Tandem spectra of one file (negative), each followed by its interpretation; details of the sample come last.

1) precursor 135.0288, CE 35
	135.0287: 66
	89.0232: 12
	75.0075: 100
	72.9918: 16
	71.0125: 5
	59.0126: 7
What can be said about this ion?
Losses from the precursor: CH2O2 to 89.0232, C2H4O2 to 75.0075. No confident formula. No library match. Elutes at 605 s.

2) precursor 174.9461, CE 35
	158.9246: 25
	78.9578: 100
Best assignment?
Reads as inorganic or metal-containing ion. A better scan would help confirm this. Estimated probability 0.78. Elutes at 608 s.

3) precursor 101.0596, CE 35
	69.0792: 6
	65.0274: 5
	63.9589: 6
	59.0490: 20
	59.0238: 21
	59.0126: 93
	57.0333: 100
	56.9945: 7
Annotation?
Losses from the precursor: C3H6 to 59.0126. No confident formula. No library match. The spectrum may be mixed. Elutes at 608 s.

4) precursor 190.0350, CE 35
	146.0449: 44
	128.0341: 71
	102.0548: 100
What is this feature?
Best ion formula, uncertain: C6H8NO6-. The call may need more than this one scan. Elutes at 615 s.

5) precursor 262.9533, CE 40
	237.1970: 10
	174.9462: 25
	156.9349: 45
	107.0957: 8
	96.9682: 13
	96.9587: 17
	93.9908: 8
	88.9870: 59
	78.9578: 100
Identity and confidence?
Reads as inorganic or metal-containing ion. Estimated probability 0.80. Elutes at 619 s.

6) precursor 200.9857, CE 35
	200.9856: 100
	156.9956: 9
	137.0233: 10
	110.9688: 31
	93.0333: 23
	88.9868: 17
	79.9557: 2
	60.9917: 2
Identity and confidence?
Ion formula C7H5O5S-; adduct and structure open. A better scan would help confirm this. Elutes at 619 s.

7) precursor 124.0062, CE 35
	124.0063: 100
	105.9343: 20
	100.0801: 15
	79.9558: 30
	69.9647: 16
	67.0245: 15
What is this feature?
Reads as inorganic or metal-containing ion. Estimated probability 0.65. The spectrum may be mixed. Elutes at 622 s.

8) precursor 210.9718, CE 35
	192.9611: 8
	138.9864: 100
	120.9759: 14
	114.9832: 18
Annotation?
Reads as inorganic or metal-containing ion. Estimated probability 0.80. Elutes at 622 s.

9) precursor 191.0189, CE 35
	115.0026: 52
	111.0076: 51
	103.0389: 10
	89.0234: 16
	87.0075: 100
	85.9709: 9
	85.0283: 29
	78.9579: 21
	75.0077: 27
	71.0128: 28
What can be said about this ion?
[M-H]- of C6H8O7; best candidate, uncertain: Citric acid, O=C(O)CC(O)(CC(=O)O)C(=O)O. Elutes at 625 s.

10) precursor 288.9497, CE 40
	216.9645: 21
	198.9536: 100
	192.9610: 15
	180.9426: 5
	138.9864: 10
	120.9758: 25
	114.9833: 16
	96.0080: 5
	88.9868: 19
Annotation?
Reads as inorganic or metal-containing ion. Estimated probability 0.80. Elutes at 626 s.

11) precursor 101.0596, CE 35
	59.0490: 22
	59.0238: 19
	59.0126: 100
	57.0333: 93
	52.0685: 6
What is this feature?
Losses from the precursor: C2H2O to 59.0490, C3H6 to 59.0126. No confident formula. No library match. Elutes at 632 s.

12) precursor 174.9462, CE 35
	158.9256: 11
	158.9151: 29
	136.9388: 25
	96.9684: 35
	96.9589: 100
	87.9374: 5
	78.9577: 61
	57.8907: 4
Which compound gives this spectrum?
Reads as inorganic or metal-containing ion. Estimated probability 0.80. The spectrum may be mixed. Elutes at 632 s.

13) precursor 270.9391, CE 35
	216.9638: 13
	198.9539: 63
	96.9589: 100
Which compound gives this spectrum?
Reads as inorganic or metal-containing ion. Estimated probability 0.80. Elutes at 636 s.

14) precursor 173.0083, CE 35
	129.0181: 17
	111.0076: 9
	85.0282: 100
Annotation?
Best ion formula, uncertain: C6H5O6-. A better scan would help confirm this. Elutes at 638 s.

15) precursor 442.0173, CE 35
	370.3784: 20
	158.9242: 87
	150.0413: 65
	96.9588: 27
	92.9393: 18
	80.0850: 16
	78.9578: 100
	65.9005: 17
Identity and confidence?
Ion formula C10H14N5O11P2-; adduct and structure open. A better scan would help confirm this. Elutes at 645 s.

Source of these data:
Source: Mus musculus
Mass spectrometer: Thermo Q Exactive Orbitrap
Preparation in this study: Tissue homogenized in 80% methanol by bead mill, serum extracted with methanol, dried and reconstituted in 50% acetonitrile; ZIC-pHILIC UHPLC on Q Exactive Orbitrap, polarity switching.
This injection: treatment: 13C-glucose infusion of dam for 3 hours; time: embryonic day 10; genotype: Akita diabetic dam; health: diabetic pregnancy (hyperglycemic); material: fetal heart
Data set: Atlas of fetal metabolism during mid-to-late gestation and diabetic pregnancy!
